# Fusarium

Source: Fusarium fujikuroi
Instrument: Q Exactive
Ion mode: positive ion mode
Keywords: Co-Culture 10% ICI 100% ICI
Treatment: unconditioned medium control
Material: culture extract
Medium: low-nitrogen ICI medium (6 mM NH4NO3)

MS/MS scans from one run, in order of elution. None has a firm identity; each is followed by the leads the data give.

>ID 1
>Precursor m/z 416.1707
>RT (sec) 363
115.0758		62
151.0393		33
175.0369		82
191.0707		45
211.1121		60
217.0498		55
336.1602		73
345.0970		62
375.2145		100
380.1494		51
Reads as calcium adduct ion (CaC17H29N4O4Na+). (p = 0.59)

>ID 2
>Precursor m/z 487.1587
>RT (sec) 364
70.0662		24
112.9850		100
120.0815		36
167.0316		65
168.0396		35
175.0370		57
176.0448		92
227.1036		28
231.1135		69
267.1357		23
Low-mass fragments fit 120.0815 C8H10N+. Possible markers: 120.0815 (phenylalanine immonium). Formula: undetermined. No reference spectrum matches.

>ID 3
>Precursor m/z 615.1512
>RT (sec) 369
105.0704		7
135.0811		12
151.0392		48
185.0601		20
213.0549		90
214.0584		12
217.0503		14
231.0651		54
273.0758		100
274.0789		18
Low-mass fragments fit 135.0811 C9H11O+, 105.0704 C8H9+. Candidate ion formulas, none certain: C21H31N2O19+ 0.35. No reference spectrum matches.

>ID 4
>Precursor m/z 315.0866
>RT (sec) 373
73.0658		12
84.9605		11
115.0758		15
121.0653		17 <C8H9O+ loss of C9H6O5>
269.0808		100 <C16H13O4+ loss of CH2O2>
270.0844		19
273.0396		21 <C14H9O6+ loss of C3H6>
297.0760		100 <C17H13O5+ loss of H2O>
298.0796		24
313.0346		17
Likely formula C17H14O6 ([M+H]+, ion C17H15O6+). (p = 0.72)

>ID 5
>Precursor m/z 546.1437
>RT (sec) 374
100.1129		35 <C6H14N+>
135.0808		28 <C9H11O+>
148.0428		100 <C5H10NO2S+>
151.0392		69 <C8H7O3+>
173.0963		63 <C12H13O+>
203.0705		32 <C12H11O3+>
231.0652		38 <C13H11O4+>
233.1166		21
277.0706		31 <C14H13O6+>
454.1846		13
Tentative composition C26H28NO10S+. (p = 0.61)

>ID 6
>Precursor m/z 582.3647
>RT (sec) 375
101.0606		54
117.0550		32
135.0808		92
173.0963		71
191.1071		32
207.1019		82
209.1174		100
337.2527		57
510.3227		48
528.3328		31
Low-mass fragments fit 135.0808 C9H11O+, 117.0550 C5H9O3+, 101.0606 C5H9O2+. Formula: undetermined. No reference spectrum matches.

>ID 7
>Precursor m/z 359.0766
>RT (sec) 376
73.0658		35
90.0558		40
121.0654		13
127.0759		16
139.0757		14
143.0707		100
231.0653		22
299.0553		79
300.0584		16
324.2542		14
Low-mass fragments fit 143.0707 C7H11O3+, 127.0759 C7H11O2+, 121.0654 C8H9O+, 90.0558 C3H8NO2+, 73.0658 C4H9O+. Formula: undetermined. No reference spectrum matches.

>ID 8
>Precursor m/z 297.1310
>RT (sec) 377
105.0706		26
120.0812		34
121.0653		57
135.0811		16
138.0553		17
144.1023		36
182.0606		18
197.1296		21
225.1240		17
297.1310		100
Low-mass fragments fit 144.1023 C7H14NO2+, 138.0553 C7H8NO2+, 135.0811 C9H11O+, 121.0653 C8H9O+, 120.0812 C8H10N+, 105.0706 C8H9+. Possible markers: 120.0812 (phenylalanine immonium). Formula: undetermined. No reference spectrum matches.

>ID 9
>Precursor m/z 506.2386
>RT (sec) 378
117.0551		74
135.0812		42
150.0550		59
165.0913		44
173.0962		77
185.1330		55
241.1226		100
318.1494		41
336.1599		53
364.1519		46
Low-mass fragments fit 135.0812 C9H11O+, 117.0551 C5H9O3+. Formula: undetermined. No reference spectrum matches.

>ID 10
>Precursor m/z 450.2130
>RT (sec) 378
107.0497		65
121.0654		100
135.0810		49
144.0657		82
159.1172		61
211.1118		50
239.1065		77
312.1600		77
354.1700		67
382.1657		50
Candidate ion formulas, none certain: C23H32NO8+ 0.66. Under C23H32NO8+: peaks explained: 382.1657 C22H24NO5+, 354.1700 C21H24NO4+, 312.1600 C19H22NO3+, 239.1065 C16H15O2+, 211.1118 C15H15O+, 159.1172 C12H15+, 135.0810 C9H11O+, 121.0654 C8H9O+, 107.0497 C7H7O+. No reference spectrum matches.

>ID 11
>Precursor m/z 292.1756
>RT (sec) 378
69.0709		55 <C5H9+>
87.0813		100 <C5H11O+>
101.0605		26 <C5H9O2+ loss of C8H17NO4>
105.0341		22 <C7H5O+ loss of C6H21NO5>
105.0706		46 <C8H9+ loss of C5H17NO6>
111.0445		37 <C6H7O2+ loss of C7H19NO4>
121.0653		27 <C8H9O+ loss of C5H17NO5>
129.0552		90 <C6H9O3+ loss of C7H17NO3>
135.0810		21 <C9H11O+ loss of C4H15NO5>
193.0863		61 <C11H13O3+ loss of C2H13NO3>
Tentative composition C13H26NO6+. (p = 0.60)

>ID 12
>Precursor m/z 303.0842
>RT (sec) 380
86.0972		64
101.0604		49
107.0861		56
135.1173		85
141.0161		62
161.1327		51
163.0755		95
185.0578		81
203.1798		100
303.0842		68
Low-mass fragments fit 135.1173 C10H15+, 107.0861 C8H11+, 101.0604 C5H9O2+, 86.0972 C5H12N+. Possible markers: 86.0972 (leucine or isoleucine immonium). Formula: undetermined. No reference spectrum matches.

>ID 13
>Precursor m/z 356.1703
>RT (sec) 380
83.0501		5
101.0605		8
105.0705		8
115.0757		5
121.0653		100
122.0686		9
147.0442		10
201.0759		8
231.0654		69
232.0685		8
Low-mass fragments fit 121.0653 C8H9O+, 105.0705 C8H9+, 101.0605 C5H9O2+. Formula: undetermined. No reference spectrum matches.

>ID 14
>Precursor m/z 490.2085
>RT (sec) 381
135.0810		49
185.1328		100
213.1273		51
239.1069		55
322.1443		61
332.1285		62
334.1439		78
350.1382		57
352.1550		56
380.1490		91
Reads as calcium adduct ion (CaC16H39N4O8Cl+). (p = 0.59)

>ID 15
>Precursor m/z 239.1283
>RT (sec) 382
105.0706		100 <C8H9+ loss of C5H10O4>
137.0601		27 <C8H9O2+ loss of C5H10O2>
161.0599		29 <C10H9O2+ loss of C3H10O2>
166.0496		18
174.9916		19
177.0913		39 <C11H13O2+ loss of C2H6O2>
179.0706		20 <C10H11O3+ loss of C3H8O>
189.0550		19
193.0024		19
205.0863		52 <C12H13O3+ loss of CH6O>
Tentative composition C13H19O4+. (p = 0.60)

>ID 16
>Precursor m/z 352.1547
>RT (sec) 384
73.0658		30 <C4H9O+>
101.0605		33 <C5H9O2+>
105.0705		53 <C8H9+>
115.0758		100 <C6H11O2+>
121.0653		37 <C8H9O+>
139.0756		31 <C8H11O2+>
181.0866		27 <C10H13O3+ loss of C11H9NO>
311.0894		23
335.2363		42
352.1496		22
Tentative composition C21H22NO4+. Possibly formed in the source. (p = 0.59)

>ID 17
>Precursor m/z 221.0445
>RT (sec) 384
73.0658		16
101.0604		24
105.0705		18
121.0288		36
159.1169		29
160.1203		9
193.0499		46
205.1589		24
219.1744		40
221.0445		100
Precursor loses CO to 193.0499. Low-mass fragments fit 101.0604 C5H9O2+. Formula: undetermined. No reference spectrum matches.

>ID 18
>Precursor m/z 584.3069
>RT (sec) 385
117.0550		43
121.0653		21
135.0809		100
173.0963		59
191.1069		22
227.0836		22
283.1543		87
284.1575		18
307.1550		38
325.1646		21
Candidate ion formulas, none certain: C29H46NO11+ 0.74. Under C29H46NO11+: assigned ions: 325.1646 C17H25O6+, 307.1550 C17H23O5+, 283.1543 C15H23O5+, 191.1069 C12H15O2+, 173.0963 C12H13O+, 135.0809 C9H11O+, 121.0653 C8H9O+, 117.0550 C5H9O3+. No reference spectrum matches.

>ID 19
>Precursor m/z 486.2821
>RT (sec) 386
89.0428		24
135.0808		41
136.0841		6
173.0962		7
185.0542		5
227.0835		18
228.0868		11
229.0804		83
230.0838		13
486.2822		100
Tentative composition C26H41NNaO6+. Another ion of the same compound would help confirm this.

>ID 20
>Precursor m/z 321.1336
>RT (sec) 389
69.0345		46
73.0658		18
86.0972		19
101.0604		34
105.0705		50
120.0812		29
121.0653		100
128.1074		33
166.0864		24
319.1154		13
Low-mass fragments fit 128.1074 C7H14NO+, 121.0653 C8H9O+, 120.0812 C8H10N+, 105.0705 C8H9+, 101.0604 C5H9O2+, 86.0972 C5H12N+, 73.0658 C4H9O+. Possible markers: 120.0812 (phenylalanine immonium), 86.0972 (leucine or isoleucine immonium). Formula: undetermined. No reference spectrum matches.

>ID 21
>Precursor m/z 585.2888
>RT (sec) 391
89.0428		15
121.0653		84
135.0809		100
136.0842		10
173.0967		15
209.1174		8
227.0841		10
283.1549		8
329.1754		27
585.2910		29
Low-mass fragments fit 135.0809 C9H11O+, 121.0653 C8H9O+. Formula: undetermined. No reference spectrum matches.

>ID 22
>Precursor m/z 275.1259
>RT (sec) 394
71.0865		19 <C5H11+>
73.0658		18 <C4H9O+>
101.0240		12 <C4H5O3+ loss of C10H15NaO>
101.0605		17 <C5H9O2+ loss of C9H11NaO2>
105.0706		23 <C8H9+ loss of C6H11NaO4>
111.0445		13 <C6H7O2+ loss of C8H13NaO2>
129.0551		24 <C6H9O3+ loss of C8H11NaO>
131.0860		36 <C10H11+ loss of C4H9NaO4>
233.0810		61
275.1253		100 <C14H20NaO4+ precursor>
Tentative composition C14H20NaO4+. Another ion of the same compound would help confirm this. (p = 0.64)

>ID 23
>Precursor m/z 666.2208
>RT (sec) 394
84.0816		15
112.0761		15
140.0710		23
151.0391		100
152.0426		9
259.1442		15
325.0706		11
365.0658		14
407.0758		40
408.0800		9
Low-mass fragments fit 140.0710 C7H10NO2+, 112.0761 C6H10NO+, 84.0816 C5H10N+. Possible markers: 84.0816 (lysine or pipecolate immonium). Candidate ion formulas, none certain: C33H37N3O10P+ 0.12. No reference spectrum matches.

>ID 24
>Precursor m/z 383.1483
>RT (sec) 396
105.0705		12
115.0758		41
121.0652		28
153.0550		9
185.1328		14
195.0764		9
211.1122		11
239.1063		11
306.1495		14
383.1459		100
Low-mass fragments fit 121.0652 C8H9O+, 115.0758 C6H11O2+, 105.0705 C8H9+. Formula: undetermined. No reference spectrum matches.

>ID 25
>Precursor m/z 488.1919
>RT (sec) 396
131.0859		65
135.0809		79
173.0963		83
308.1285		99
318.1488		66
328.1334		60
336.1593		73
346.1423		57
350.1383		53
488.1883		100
Precursor loses C6H12O6 to 308.1285. Candidate ion formulas, none certain: C25H30NO9+ 0.84. Under C25H30NO9+: main product ions: 350.1383 C21H20NO4+, 336.1593 C21H22NO3+, 328.1334 C22H18NO2+, 318.1488 C21H20NO2+, 308.1285 C19H18NO3+, 173.0963 C12H13O+, 135.0809 C9H11O+, 131.0859 C10H11+. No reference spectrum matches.

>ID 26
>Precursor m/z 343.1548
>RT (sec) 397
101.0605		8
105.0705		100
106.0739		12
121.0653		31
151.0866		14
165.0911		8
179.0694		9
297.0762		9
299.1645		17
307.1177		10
Low-mass fragments fit 121.0653 C8H9O+, 105.0705 C8H9+, 101.0605 C5H9O2+. Formula: undetermined. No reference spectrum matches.

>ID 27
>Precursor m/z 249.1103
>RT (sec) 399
101.0605		31 <C5H9O2+ loss of C7H9NaO2>
105.0705		15 <C8H9+ loss of C4H9NaO4>
107.0862		39 <C8H11+ loss of C4H7NaO4>
121.0289		44 <C7H5O2+ loss of C5H13NaO2>
131.0860		44 <C10H11+ loss of C2H7NaO4>
135.0809		17 <C9H11O+ loss of C3H7NaO3>
163.0754		21 <C10H11O2+ loss of C2H7NaO2>
177.0913		63 <C11H13O2+ loss of CH5NaO2>
202.1227		18
249.1099		100 <C12H18NaO4+ precursor>
Tentative composition C12H18NaO4+. This spectrum alone may not be enough to confirm it. (p = 0.51)

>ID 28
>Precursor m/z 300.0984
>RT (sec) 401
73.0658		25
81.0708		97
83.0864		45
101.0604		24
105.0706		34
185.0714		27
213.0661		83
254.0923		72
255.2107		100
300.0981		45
Low-mass fragments fit 105.0706 C8H9+, 101.0604 C5H9O2+, 83.0864 C6H11+, 81.0708 C6H9+, 73.0658 C4H9O+. Formula: undetermined. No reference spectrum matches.

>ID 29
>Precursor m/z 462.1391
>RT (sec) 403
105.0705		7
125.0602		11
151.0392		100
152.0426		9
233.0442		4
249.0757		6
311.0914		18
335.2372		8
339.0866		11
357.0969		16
Low-mass fragments fit 125.0602 C7H9O2+, 105.0705 C8H9+. Candidate ion formulas, none certain: C14H28N3O12S+ 0.45. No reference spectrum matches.

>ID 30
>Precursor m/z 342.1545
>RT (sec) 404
83.0500		14 <C5H7O+>
89.0242		3
105.0705		100 <C8H9+>
106.0739		9
109.0289		3
121.0653		6 <C8H9O+>
151.0392		3
191.0554		4 <C7H11O6+ loss of C9H13NO>
259.0966		4
307.1177		13 <C16H19O6+ loss of H2O + NH3>
Tentative composition C16H24NO7+. (p = 0.70)
